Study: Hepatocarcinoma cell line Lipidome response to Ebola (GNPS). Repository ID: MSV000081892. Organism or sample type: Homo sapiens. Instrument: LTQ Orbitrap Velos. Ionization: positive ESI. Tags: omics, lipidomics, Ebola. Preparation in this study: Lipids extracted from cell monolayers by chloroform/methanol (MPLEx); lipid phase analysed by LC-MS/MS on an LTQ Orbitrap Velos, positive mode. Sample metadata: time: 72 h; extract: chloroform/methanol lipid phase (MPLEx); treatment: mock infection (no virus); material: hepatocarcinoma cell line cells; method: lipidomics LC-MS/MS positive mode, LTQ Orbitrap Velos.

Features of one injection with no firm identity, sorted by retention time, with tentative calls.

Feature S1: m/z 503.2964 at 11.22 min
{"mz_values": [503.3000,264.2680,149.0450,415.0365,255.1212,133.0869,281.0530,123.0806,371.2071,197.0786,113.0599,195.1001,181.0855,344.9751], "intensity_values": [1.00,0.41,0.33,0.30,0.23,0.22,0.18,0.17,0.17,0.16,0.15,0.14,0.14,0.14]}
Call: Small ions: 123.0806 C8H11O+, 113.0599 C6H9O2+.

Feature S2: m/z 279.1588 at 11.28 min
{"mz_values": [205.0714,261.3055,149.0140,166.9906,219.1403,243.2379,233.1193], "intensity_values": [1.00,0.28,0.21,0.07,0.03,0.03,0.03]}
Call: The ion is C16H23O4+. This scan alone may not settle the call. Much of the strong signal is not assigned to this ion.

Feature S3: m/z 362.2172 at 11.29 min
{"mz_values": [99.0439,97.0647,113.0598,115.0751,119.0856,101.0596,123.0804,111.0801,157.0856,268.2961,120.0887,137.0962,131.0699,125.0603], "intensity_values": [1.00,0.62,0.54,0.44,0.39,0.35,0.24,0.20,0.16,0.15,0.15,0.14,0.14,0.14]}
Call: Tentative composition C17H32NO7+.
Peak formulas, by exact mass: 97.0647 C6H9O+ | 99.0439 C5H7O2+ | 101.0596 C5H9O2+ | 111.0801 C7H11O+ | 113.0598 C6H9O2+ | 115.0751 C6H11O2+ | 119.0856 C9H11+ | 123.0804 C8H11O+ | 125.0603 C7H9O2+ | 131.0699 C6H11O3+ | 137.0962 C9H13O+ | 157.0856 C8H13O3+

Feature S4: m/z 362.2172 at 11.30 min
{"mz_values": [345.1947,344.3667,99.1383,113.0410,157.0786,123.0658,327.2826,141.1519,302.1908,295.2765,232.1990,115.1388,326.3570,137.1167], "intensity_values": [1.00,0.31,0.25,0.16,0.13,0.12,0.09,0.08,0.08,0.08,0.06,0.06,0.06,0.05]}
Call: Tentative composition C17H32NO7+. This scan alone may not settle the call.

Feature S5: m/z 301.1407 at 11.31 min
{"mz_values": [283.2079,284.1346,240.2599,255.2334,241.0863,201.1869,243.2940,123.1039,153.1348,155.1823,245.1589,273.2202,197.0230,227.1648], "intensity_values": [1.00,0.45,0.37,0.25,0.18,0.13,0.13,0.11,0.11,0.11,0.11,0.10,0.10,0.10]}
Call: The ion is C16H22NaO4+. This ion alone may not settle the call. Much of the strong signal is not assigned to this ion.

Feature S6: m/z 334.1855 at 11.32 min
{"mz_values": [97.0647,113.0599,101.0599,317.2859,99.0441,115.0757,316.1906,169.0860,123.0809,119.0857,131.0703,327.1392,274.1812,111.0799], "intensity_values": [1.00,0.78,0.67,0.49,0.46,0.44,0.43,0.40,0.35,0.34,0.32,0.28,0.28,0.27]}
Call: Tentative composition C15H28NO7+. This scan alone may not settle the call.
Peak formulas, by exact mass: 97.0647 C6H9O+ | 99.0441 C5H7O2+ | 101.0599 C5H9O2+ | 111.0799 C7H11O+ | 113.0599 C6H9O2+ | 115.0757 C6H11O2+ | 119.0857 C9H11+ | 123.0809 C8H11O+ | 131.0703 C6H11O3+ | 169.0860 C9H13O3+

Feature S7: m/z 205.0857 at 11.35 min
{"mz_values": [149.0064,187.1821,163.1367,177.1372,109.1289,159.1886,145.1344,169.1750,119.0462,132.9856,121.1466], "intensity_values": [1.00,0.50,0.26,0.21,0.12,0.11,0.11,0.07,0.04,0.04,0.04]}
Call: Tentative composition C12H13O3+. This scan alone may not settle the call. Much of the strong signal is not assigned to this ion.

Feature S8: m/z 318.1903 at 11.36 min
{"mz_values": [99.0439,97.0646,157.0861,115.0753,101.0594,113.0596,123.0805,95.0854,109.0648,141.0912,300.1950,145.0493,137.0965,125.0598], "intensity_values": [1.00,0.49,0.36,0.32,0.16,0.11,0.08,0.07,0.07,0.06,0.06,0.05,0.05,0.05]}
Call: C15H28NO6+; most likely C15H24O6 as [M+NH4]+. No structure assigned.
Possible structures for C15H24O6 [M+NH4]+ (probability): CC=COC1C(C2COC(C)(C)O2)OC2OC(C)(C)OC21 11% | something else 89%
Peak formulas, by exact mass: 95.0854 C7H11+ | 97.0646 C6H9O+ | 99.0439 C5H7O2+ | 101.0594 C5H9O2+ | 109.0648 C7H9O+ | 113.0596 C6H9O2+ | 115.0753 C6H11O2+ | 123.0805 C8H11O+ | 125.0598 C7H9O2+ | 137.0965 C9H13O+ | 141.0912 C8H13O2+ | 145.0493 C6H9O4+ | 157.0861 C8H13O3+

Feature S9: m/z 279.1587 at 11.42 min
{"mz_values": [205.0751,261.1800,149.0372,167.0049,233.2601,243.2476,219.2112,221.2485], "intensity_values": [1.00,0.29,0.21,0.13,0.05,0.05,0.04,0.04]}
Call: The ion is C16H23O4+. This scan alone may not settle the call. Much of the strong signal is not assigned to this ion.

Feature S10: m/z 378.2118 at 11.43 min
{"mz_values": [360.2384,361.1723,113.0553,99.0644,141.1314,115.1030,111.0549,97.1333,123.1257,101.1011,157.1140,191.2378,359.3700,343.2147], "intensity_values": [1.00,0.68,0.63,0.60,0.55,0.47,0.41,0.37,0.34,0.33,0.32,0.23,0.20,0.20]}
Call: Small ions: 111.0549 C5H7N2O+.

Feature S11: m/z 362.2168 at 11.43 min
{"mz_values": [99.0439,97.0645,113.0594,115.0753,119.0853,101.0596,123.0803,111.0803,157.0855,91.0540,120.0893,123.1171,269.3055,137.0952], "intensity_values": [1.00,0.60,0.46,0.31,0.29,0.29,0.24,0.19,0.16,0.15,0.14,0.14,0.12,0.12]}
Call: Tentative composition C17H32NO7+.
Peak formulas, by exact mass: 91.0540 C7H7+ | 97.0645 C6H9O+ | 99.0439 C5H7O2+ | 101.0596 C5H9O2+ | 111.0803 C7H11O+ | 113.0594 C6H9O2+ | 115.0753 C6H11O2+ | 119.0853 C9H11+ | 123.0803 C8H11O+ | 123.1171 C9H15+ | 137.0952 C9H13O+ | 157.0855 C8H13O3+

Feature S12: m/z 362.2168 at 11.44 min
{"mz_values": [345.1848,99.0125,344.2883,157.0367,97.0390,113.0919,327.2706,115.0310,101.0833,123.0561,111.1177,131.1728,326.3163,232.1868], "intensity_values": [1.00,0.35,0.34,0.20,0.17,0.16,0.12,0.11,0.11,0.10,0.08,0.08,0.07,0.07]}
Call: The ion is C17H32NO7+. This scan alone may not settle the call. Much of the strong signal is not assigned to this ion.

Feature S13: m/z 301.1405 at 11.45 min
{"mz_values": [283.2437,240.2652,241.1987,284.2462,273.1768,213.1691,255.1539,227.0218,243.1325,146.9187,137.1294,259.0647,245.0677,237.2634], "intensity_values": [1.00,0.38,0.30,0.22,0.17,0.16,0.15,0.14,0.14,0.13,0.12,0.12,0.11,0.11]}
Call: The ion is C16H22NaO4+. This ion alone may not settle the call. Much of the strong signal is not assigned to this ion.

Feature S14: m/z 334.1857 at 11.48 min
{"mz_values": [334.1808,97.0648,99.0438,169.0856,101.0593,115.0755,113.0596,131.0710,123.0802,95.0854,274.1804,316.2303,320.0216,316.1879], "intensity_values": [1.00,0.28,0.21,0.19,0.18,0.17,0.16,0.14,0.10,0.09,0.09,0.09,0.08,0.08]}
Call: Candidate ion formulas, none certain: C15H28NO7+, score 0.28. Small ions: 123.0802 C8H11O+, 115.0755 C6H11O2+, 113.0596 C6H9O2+, 101.0593 C5H9O2+, 99.0438 C5H7O2+, 97.0648 C6H9O+, 95.0854 C7H11+.

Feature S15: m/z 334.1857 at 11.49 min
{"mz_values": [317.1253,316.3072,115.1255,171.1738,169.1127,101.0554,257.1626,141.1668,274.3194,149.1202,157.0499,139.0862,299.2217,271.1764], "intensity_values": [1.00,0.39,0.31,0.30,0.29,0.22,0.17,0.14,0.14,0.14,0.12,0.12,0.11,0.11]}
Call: Tentative composition C15H28NO7+. This scan alone may not settle the call. Much of the strong signal is not assigned to this ion.

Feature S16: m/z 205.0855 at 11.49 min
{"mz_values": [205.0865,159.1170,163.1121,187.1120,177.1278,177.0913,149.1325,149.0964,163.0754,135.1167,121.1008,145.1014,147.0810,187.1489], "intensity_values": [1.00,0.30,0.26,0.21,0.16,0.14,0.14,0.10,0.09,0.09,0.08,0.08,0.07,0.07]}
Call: Tentative composition C12H13O3+. This scan alone may not settle the call.

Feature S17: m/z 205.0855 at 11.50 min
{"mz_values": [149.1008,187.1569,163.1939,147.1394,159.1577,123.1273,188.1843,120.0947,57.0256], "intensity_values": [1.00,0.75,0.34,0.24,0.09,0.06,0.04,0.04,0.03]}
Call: Tentative composition C12H13O3+. This scan alone may not settle the call. Much of the strong signal is not assigned to this ion.

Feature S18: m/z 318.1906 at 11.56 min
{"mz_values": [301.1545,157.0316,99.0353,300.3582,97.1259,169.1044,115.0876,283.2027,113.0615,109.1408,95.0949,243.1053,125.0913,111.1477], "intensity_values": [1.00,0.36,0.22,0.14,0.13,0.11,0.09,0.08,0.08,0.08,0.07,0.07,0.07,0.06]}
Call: The ion is C15H28NO6+. This scan alone may not settle the call.

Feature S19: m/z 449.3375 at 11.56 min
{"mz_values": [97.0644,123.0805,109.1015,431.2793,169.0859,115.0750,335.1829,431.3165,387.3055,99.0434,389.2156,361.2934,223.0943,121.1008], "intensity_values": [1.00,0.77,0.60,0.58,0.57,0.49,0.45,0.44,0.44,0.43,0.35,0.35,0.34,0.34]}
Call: Tentative composition C26H45N2O4+. This scan alone may not settle the call.

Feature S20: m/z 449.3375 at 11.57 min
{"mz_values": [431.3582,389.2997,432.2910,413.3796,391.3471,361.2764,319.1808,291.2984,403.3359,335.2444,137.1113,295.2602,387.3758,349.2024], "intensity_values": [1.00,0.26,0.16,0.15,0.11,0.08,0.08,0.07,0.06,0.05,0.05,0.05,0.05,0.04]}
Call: Tentative composition C26H45N2O4+. This scan alone may not settle the call. Much of the strong signal is not assigned to this ion.

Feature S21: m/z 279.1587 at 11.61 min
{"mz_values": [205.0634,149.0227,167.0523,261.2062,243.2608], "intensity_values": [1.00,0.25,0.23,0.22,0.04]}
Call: The ion is C16H23O4+. This scan alone may not settle the call. Much of the strong signal is not assigned to this ion.

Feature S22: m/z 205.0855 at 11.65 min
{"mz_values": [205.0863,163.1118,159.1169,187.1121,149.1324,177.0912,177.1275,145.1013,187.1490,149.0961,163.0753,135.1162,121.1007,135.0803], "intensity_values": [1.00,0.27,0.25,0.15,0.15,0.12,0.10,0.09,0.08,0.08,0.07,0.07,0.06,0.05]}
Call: Tentative composition C12H13O3+. This scan alone may not settle the call.

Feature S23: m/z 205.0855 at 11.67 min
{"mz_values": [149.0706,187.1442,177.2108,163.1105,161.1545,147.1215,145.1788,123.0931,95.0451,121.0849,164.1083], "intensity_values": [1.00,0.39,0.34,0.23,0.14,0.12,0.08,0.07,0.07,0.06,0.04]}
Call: Tentative composition C12H13O3+. This scan alone may not settle the call. Much of the strong signal is not assigned to this ion.

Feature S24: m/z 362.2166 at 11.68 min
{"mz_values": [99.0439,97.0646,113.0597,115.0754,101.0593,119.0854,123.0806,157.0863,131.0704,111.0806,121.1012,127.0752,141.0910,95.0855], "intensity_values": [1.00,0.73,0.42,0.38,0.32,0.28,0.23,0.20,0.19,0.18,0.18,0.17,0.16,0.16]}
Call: C17H32NO7+; most likely C17H28O7 as [M+NH4]+. No structure assigned.
Peak formulas, by exact mass: 95.0855 C7H11+ | 97.0646 C6H9O+ | 99.0439 C5H7O2+ | 101.0593 C5H9O2+ | 111.0806 C7H11O+ | 113.0597 C6H9O2+ | 115.0754 C6H11O2+ | 119.0854 C9H11+ | 121.1012 C9H13+ | 123.0806 C8H11O+ | 127.0752 C7H11O2+ | 131.0704 C6H11O3+ | 141.0910 C8H13O2+ | 157.0863 C8H13O3+

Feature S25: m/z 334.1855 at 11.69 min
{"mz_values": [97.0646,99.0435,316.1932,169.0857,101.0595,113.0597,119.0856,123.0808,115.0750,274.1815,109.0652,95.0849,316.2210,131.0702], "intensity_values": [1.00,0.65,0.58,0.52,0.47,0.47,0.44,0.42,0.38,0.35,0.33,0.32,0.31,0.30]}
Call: C15H28NO7+; most likely C15H24O7 as [M+NH4]+. No structure assigned. This scan alone may not settle the call.
Peak formulas, by exact mass: 95.0849 C7H11+ | 97.0646 C6H9O+ | 99.0435 C5H7O2+ | 101.0595 C5H9O2+ | 109.0652 C7H9O+ | 113.0597 C6H9O2+ | 115.0750 C6H11O2+ | 119.0856 C9H11+ | 123.0808 C8H11O+ | 131.0702 C6H11O3+ | 169.0857 C9H13O3+

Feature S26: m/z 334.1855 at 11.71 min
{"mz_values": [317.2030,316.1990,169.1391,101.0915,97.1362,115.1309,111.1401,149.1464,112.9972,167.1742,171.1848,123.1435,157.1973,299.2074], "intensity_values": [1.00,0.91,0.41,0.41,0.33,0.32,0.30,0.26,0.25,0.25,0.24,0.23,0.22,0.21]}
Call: The ion is C15H28NO7+. This scan alone may not settle the call. Much of the strong signal is not assigned to this ion.

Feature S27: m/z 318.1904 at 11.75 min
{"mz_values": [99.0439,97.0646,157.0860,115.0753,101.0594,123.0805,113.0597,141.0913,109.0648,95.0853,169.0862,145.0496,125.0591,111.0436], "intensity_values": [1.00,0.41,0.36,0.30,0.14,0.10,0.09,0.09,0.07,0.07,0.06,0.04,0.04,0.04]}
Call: C15H28NO6+; most likely C15H24O6 as [M+NH4]+. No structure assigned.
Possible structures for C15H24O6 [M+NH4]+ (probability): CC=COC1C(C2COC(C)(C)O2)OC2OC(C)(C)OC21 11% | something else 89%
Peak formulas, by exact mass: 95.0853 C7H11+ | 97.0646 C6H9O+ | 99.0439 C5H7O2+ | 101.0594 C5H9O2+ | 109.0648 C7H9O+ | 111.0436 C6H7O2+ | 113.0597 C6H9O2+ | 115.0753 C6H11O2+ | 123.0805 C8H11O+ | 125.0591 C7H9O2+ | 141.0913 C8H13O2+ | 145.0496 C6H9O4+ | 157.0860 C8H13O3+ | 169.0862 C9H13O3+

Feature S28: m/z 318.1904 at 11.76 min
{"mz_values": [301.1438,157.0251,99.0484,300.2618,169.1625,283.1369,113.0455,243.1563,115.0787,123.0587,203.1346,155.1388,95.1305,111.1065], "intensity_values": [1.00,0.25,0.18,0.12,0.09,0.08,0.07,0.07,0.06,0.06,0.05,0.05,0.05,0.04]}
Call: Tentative composition C15H28NO6+. This scan alone may not settle the call. Much of the strong signal is not assigned to this ion.

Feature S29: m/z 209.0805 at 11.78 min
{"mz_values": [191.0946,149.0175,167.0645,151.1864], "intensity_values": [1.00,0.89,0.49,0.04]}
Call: Tentative composition C11H13O4+. This scan alone may not settle the call. Much of the strong signal is not assigned to this ion.
